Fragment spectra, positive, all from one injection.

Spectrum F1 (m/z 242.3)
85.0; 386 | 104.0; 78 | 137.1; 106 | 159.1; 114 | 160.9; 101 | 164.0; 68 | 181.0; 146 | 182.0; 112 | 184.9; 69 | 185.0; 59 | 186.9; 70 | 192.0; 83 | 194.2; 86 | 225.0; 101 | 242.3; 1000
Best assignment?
Ion formula probably C16H36N+. This scan alone may not settle the call. tR 3.8 min.

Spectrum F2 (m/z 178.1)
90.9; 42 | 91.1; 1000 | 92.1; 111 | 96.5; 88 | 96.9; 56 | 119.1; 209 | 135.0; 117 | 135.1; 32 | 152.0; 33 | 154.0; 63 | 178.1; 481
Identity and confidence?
The ion is C11H16NO+. This scan alone may not settle the call. Estimated probability 0.92. tR 3.9 min.

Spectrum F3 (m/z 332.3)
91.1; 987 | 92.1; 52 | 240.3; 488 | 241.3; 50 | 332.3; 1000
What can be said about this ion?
The ion is C23H42N+. Class: Benzene and substituted derivatives. This scan alone may not settle the call. Estimated probability 0.94. tR 4.0 min.

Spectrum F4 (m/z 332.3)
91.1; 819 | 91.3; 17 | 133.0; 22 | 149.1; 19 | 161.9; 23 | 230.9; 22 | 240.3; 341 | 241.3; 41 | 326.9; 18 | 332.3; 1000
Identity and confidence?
The ion is C23H42N+. This scan alone may not settle the call. Estimated probability 0.91. tR 4.0 min.

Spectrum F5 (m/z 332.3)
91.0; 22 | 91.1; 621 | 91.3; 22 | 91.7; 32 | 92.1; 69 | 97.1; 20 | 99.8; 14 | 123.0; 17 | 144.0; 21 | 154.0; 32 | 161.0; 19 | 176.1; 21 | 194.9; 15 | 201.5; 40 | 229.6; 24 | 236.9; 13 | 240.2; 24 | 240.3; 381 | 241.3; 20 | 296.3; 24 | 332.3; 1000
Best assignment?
The ion is C23H42N+. This scan alone may not settle the call. Estimated probability 0.98. tR 4.0 min.

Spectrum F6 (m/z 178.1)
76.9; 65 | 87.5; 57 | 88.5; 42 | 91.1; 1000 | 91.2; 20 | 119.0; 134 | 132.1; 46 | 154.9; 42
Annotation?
The ion is C11H16NO+. This scan alone may not settle the call. Estimated probability 0.93. tR 4.1 min.

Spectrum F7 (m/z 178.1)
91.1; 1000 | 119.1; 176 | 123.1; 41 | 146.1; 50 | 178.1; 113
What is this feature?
The ion is C11H16NO+. This scan alone may not settle the call. Estimated probability 0.94. tR 4.2 min.

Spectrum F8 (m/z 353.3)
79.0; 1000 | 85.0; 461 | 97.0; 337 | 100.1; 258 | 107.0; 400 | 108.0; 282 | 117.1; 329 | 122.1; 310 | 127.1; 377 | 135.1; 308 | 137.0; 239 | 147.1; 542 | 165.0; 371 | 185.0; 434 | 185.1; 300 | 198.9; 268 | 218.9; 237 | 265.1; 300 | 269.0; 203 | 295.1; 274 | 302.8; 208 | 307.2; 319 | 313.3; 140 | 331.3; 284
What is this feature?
Ion formula probably C25H37O+. Another ion of the same compound would help confirm this. tR 5.1 min.

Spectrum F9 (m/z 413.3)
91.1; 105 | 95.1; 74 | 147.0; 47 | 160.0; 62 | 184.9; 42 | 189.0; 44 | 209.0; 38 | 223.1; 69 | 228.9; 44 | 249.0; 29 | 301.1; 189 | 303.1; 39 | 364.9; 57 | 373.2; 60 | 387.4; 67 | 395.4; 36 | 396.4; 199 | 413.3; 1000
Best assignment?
The ion is C24H38NaO4+. This scan alone may not settle the call. tR 5.2 min.

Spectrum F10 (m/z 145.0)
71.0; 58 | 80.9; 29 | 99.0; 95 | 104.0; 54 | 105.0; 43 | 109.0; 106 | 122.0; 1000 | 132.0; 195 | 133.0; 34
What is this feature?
Ion formula probably C2H7ClO3P+. The call may need more than this one scan. tR 5.4 min.

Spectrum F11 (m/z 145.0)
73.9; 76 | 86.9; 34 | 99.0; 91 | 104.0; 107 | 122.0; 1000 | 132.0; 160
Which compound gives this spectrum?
Ion formula probably C5H2N2NaS+. This scan alone may not settle the call. tR 5.4 min.

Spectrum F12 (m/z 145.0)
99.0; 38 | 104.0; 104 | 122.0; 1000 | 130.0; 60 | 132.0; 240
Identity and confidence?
Probably not a sample metabolite as such: iron adduct ion, FeC3H7NO2+. This scan alone may not settle the call. Estimated probability 0.67. tR 5.6 min.

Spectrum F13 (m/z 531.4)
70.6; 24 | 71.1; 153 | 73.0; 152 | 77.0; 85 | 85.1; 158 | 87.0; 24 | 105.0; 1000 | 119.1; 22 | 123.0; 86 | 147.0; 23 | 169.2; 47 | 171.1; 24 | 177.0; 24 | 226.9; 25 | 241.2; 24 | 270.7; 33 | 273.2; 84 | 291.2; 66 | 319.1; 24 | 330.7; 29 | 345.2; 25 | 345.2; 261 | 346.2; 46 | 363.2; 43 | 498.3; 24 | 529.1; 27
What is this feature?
Tentatively CCCCCCCCCCCCOC(=O)CCSCCC(=O)OCCCCCCC(O)CCCCC or a related isomer (C30H58O5S, [M+H]+). This scan alone may not settle the call. Estimated probability 0.52. tR 5.8 min.
Structure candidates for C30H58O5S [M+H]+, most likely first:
- Didodecyl 3,3'-sulphinylbispropionate, CCCCCCCCCCCCOC(=O)CC[S+]([O-])CCC(=O)OCCCCCCCCCCCC 0.17
- CCCCCCCCCCCCOC(=O)CCSCCC(=O)OCCCCCCC(O)CCCCC 0.06
- something else 0.77

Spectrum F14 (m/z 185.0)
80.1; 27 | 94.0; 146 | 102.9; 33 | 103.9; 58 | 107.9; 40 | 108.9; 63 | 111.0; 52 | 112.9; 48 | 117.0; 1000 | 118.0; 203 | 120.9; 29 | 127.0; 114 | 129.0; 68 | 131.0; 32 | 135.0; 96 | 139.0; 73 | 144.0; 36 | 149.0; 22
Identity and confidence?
Reads as inorganic or metal-containing ion. This scan alone may not settle the call. Estimated probability 0.73. tR 6.2 min.

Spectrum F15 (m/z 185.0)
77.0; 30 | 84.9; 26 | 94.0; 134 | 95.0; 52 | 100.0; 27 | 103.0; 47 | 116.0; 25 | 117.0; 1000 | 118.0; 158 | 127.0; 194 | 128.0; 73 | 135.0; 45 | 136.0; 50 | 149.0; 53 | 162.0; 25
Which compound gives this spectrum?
Reads as inorganic or metal-containing ion. This scan alone may not settle the call. Estimated probability 0.73. tR 6.3 min.

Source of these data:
Acquired on: Maxis II HD Bruker q-TOF
Run type: blank
Project: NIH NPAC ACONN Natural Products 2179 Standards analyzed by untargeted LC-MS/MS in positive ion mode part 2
